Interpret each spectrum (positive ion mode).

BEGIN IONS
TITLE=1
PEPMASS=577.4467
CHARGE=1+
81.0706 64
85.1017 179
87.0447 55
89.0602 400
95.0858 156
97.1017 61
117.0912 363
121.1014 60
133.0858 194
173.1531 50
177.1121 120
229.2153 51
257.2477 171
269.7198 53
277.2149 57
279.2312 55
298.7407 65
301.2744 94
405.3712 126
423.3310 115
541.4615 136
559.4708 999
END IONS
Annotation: By mass alone: 133.0858 C6H13O3+, 121.1014 C9H13+, 117.0912 C6H13O2+, 97.1017 C7H13+, 95.0858 C7H11+, 89.0602 C4H9O2+, 87.0447 C4H7O2+, 85.1017 C6H13+, 81.0706 C6H9+. Possible markers: 133.0858 (polyethylene glycol unit), 89.0602 (polyethylene glycol unit). No formula scored well. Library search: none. Retention 545 s.

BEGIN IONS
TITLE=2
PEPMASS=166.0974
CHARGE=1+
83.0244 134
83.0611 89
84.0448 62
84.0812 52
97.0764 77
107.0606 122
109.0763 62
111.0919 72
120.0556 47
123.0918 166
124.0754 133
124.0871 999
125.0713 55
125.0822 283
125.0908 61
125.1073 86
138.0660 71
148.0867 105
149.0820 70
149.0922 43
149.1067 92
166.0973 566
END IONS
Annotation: By mass alone: 148.0867 C8H10N3+, 138.0660 C6H8N3O+, 125.0822 C5H9N4+, 125.0713 C6H9N2O+, 124.0871 C6H10N3+, 123.0918 C7H11N2+, 111.0919 C6H11N2+, 109.0763 C6H9N2+, 107.0606 C6H7N2+, 97.0764 C5H9N2+, 84.0812 C5H10N+, 84.0448 C4H6NO+, 83.0611 C4H7N2+, 83.0244 C3H3N2O+. No formula scored well. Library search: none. Retention 547 s.

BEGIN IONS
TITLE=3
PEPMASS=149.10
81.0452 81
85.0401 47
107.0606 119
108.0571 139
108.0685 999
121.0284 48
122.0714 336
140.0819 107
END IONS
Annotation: No formula scored well. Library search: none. Retention 559 s.

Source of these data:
Sample origin: Homo sapiens
Instrument: Q Exactive
Method: Q Exactive
Material: feces
Data set: AMG SeedGrant
